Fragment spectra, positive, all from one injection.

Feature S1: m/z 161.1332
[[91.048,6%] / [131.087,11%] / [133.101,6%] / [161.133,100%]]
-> Tentative composition C12H17+. Possibly formed in the source. Retention time: 8.2 min.

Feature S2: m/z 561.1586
[[119.047,7%] / [161.092,5%] / [165.124,6%] / [175.037,26%] [C10H7O3+] / [176.039,8%] / [177.053,25%] [C10H9O3+] / [193.046,11%] / [207.064,100%] [C11H11O4+] / [208.068,16%] / [229.073,5%] / [369.017,6%] / [369.113,15%] [C24H17O4+] / [370.116,7%] / [457.016,5%]]
-> Ion C27H29O13+, likely [M+H]+ of C27H28O13; structure open. Retention time: 3.1 min.
Possible structures for C27H28O13 [M+H]+ (probability): 0.14 5-O-caffeoyl-4-O-sinapoylquinic acid, COc1cc(C=CC(=O)OC2C(O)CC(O)(C(=O)O)CC2OC(=O)C=Cc2ccc(O)c(O)c2)cc(OC)c1O | 0.07 COc1cc(C=CC(=O)OC2(C(=O)O)CC(O)C(O)C(OC(=O)C=Cc3ccc(O)c(O)c3)C2)cc(OC)c1O | 0.79 none of these

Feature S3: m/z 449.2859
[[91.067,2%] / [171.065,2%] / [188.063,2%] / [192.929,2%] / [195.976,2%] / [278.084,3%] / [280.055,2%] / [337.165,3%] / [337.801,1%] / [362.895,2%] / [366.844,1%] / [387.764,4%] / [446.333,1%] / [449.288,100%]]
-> Tentative composition C24H42NaO6+. Another ion of the same compound would help confirm this. Retention time: 8.7 min.

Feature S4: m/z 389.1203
[[133.085,2%] [C6H13O3+] / [273.048,5%] / [313.069,9%] [C17H13O6+ loss of C3H8O2] / [331.079,24%] [C17H15O7+ loss of C3H6O] / [340.041,3%] / [342.070,3%] / [344.081,3%] / [356.049,2%] / [356.086,10%] / [357.103,4%] / [359.070,5%] / [374.096,6%] / [387.241,3%] / [389.123,100%] [precursor]]
-> [M+H]+ of C20H20O8; a weak lead is Artemetin, COc1ccc(-c2oc3cc(OC)c(OC)c(O)c3c(=O)c2OC)cc1OC or something close to it. Class: Flavonoids. Retention time: 5.3 min.
Possible structures for C20H20O8 [M+H]+ (probability): 0.25 Artemetin, COc1ccc(-c2oc3cc(OC)c(OC)c(O)c3c(=O)c2OC)cc1OC | 0.04 4'-Hydroxy-3,5,6,7,3'-pentamethoxyflavone, COc1cc(-c2oc3cc(OC)c(OC)c(OC)c3c(=O)c2OC)ccc1O | 0.71 none of these

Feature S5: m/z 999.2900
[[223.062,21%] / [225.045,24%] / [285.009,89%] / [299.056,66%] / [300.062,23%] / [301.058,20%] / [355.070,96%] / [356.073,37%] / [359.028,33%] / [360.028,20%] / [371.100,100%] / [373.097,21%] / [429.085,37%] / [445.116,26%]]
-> Likely siloxane background ion. Retention time: 13.0 min.

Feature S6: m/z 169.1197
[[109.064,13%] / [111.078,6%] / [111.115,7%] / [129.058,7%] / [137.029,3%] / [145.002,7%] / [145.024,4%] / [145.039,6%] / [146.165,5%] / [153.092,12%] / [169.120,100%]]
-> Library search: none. No confident formula. By mass alone: 111.115 C8H15+. Retention time: 1.8 min.

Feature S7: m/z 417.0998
[[85.025,40%] / [105.018,33%] [C3H5O4+] / [127.040,54%] / [137.025,26%] / [145.049,100%] [C6H9O4+] / [159.029,18%] [C6H7O5+] / [167.105,27%] [C10H15O2+] / [169.044,23%] / [211.053,19%] / [231.046,34%] / [232.057,19%] / [247.067,16%] [C6H15O10+] / [259.060,24%] [C14H11O5+] / [415.173,17%]]
-> Ion C17H21O12+, likely [M+H]+ of C17H20O12; structure open. This scan alone may not settle the call. Retention time: 2.4 min.

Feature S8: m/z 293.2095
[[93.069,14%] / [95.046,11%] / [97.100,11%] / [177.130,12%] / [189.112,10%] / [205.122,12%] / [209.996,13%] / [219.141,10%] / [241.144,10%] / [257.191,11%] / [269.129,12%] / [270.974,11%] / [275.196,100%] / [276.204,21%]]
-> Tentative composition C18H29O3+. Retention time: 7.1 min.

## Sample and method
Sample origin: Citrus sinensis
Mass spectrometer: maXis 4G
Study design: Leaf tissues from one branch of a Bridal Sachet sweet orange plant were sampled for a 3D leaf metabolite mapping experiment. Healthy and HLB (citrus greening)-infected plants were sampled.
Extract: ethanol (100%)
Material: leaf
Study: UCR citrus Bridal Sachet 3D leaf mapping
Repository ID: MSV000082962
